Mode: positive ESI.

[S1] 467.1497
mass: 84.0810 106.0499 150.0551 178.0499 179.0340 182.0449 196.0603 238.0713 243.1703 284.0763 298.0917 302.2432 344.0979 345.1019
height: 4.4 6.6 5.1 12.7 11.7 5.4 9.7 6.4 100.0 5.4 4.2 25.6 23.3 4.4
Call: Tentative formulas, best first: C17H27N2O13+ 0.56. If right, neutral C17H26N2O13, [M+H]+. Assuming C17H27N2O13+: main product ions: 344.0979 C14H18NO9+, 298.0917 C13H16NO7+, 284.0763 C12H14NO7+, 243.1703 C12H23N2O3+, 238.0713 C11H12NO5+, 196.0603 C9H10NO4+, 182.0449 C8H8NO4+, 179.0340 C9H7O4+, 178.0499 C9H8NO3+, 150.0551 C8H8NO2+, 106.0499 C3H8NO3+, 84.0810 C5H10N+. RT 0.3 min.

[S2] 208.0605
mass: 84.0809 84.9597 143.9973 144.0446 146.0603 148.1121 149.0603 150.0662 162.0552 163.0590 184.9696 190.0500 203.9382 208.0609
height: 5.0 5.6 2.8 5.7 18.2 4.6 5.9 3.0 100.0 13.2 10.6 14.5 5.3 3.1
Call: Likely formula C10H9NO4 ([M+H]+, ion C10H10NO4+). RT 0.7 min.
Assigned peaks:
  144.0446 C9H6NO+ (loss of CH2O2 + H2O)
  146.0603 C9H8NO+ (loss of CH2O3)
  149.0603 C9H9O2+ (loss of CHNO2)
  162.0552 C9H8NO2+ (loss of CH2O2)
  190.0500 C10H8NO3+ (loss of H2O)
  208.0609 precursor

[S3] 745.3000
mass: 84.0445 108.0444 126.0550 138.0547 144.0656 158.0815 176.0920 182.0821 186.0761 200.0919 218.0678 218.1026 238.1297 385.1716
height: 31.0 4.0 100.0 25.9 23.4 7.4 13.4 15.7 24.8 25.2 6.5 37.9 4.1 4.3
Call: By mass alone: 144.0656 C6H10NO3+, 84.0445 C4H6NO+. Often a marker: 84.0445 (glutamate or glutamine fragment); isomers are possible. RT 0.6 min.

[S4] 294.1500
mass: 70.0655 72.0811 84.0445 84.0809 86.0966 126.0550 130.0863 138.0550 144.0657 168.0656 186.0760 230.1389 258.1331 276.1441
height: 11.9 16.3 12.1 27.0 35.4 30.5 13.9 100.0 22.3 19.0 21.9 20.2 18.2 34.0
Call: By mass alone: 144.0657 C6H10NO3+, 86.0966 C5H12N+, 84.0809 C5H10N+, 84.0445 C4H6NO+, 72.0811 C4H10N+, 70.0655 C4H8N+. Often a marker: 86.0966 (leucine or isoleucine immonium), 84.0809 (lysine or pipecolate immonium); isomers are possible. RT 0.4 min.

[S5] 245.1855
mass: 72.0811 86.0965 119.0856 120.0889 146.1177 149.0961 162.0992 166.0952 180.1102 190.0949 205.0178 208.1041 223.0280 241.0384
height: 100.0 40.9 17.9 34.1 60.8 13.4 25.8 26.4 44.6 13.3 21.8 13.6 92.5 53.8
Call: Likely formula C12H24N2O3 ([M+H]+, ion C12H25N2O3+). Class: Carboxylic acids and derivatives. RT 2.3 min.
Assigned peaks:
  72.0811 C4H10N+ (loss of C8H15NO3)
  86.0965 C5H12N+ (loss of C7H13NO3)
  119.0856 C9H11+ (loss of C3H14N2O3)
  146.1177 C7H16NO2+ (loss of C5H9NO)
  149.0961 C10H13O+ (loss of C2H12N2O2)

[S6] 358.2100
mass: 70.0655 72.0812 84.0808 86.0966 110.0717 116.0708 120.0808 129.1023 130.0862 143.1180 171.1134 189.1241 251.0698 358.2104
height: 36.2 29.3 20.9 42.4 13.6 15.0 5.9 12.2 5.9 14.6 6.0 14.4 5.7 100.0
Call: Likely formula C18H29N3O3 ([M+Na]+, ion C18H29N3NaO3+). Another ion of the same compound would help confirm this. RT 1.6 min.
Assigned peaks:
  70.0655 C4H8N+
  72.0812 C4H10N+
  84.0808 C5H10N+
  86.0966 C5H12N+
  110.0717 C5H8N3+
  116.0708 C5H10NO2+
  120.0808 C8H10N+
  129.1023 C6H13N2O+
  130.0862 C6H12NO2+
  143.1180 C7H15N2O+
  358.2104 precursor

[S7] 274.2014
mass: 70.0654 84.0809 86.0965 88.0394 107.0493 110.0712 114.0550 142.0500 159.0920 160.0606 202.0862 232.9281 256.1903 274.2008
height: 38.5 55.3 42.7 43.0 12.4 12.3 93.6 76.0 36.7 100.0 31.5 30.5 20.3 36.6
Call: Ion formula probably C14H28NO4+. Class: Carboxylic acids and derivatives. RT 2.1 min.
Assigned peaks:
  70.0654 C4H8N+
  84.0809 C5H10N+ (loss of C9H18O4)
  86.0965 C5H12N+ (loss of C9H16O4)
  88.0394 C3H6NO2+ (loss of C11H22O2)
  107.0493 C7H7O+ (loss of C7H21NO3)
  114.0550 C5H8NO2+ (loss of C9H20O2)
  142.0500 C6H8NO3+ (loss of C8H20O)
  160.0606 C6H10NO4+ (loss of C8H18)
  256.1903 C14H26NO3+ (loss of H2O)
  274.2008 precursor

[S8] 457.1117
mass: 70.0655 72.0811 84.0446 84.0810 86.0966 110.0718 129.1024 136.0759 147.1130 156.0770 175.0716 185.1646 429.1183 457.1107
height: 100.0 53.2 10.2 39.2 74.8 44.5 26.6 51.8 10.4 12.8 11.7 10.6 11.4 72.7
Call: Tentative formulas, best first: C17H22N4O9P+ 0.19; C15H25N2O12S+ 0.11. Precursor loses CO to 429.1183. By mass alone: 86.0966 C5H12N+, 84.0810 C5H10N+, 84.0446 C4H6NO+, 72.0811 C4H10N+, 70.0655 C4H8N+. Often a marker: 84.0810 (lysine or pipecolate immonium), 70.0655 (proline immonium); isomers are possible. RT 1.8 min.

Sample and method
Source: Mus musculus
MS platform: Q Exactive
Preparation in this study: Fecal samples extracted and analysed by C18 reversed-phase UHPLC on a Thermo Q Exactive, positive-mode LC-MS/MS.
Sample: medium: regular chow diet; latitude and longitude as deposited: 42.06 N, 87.67 W; material: feces; time: day 4 of sleep disruption; method: C18 RP UHPLC, Q Exactive, positive mode; strain: C57BL/6N; treatment: control (no sleep disruption)
Dataset: ONR MouseStudy
Tags: Sleep Disruption
MassIVE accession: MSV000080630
